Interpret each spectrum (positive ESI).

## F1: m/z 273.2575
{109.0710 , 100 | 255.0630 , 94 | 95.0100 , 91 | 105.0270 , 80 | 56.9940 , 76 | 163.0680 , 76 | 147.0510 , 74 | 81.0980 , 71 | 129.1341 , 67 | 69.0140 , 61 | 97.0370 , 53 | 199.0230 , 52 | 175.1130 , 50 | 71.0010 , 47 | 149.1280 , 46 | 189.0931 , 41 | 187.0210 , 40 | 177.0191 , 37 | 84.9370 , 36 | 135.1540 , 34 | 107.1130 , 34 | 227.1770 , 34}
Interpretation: Not annotated. RT 3168 s.

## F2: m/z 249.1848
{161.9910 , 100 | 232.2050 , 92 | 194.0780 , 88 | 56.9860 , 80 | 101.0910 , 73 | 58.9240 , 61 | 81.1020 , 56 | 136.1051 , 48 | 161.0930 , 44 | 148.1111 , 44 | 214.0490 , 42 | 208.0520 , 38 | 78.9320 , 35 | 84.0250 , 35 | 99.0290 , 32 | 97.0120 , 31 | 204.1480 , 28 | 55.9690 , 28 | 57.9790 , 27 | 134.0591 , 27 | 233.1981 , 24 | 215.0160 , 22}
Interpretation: No confident match or formula. RT 3167 s.

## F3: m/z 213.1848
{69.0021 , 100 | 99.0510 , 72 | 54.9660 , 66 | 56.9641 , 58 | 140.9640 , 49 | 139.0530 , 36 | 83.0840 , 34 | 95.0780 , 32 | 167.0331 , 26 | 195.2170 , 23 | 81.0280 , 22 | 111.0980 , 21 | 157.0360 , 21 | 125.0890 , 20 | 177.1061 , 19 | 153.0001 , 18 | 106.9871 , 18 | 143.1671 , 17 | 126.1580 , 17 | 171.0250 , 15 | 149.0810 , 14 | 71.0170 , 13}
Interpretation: Best ion formula, uncertain: C13H25O2+. Some main peaks are unassigned, so the spectrum may be mixed. RT 3167 s.

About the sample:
Organism or sample type: Homo sapiens
Mass spectrometer: Orbitrap Eclipse
Preparation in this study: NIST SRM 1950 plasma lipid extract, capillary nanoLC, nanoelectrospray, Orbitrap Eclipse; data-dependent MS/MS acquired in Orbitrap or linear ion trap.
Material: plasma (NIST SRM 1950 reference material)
Method: MS/MS in quadrupole linear ion trap
Project: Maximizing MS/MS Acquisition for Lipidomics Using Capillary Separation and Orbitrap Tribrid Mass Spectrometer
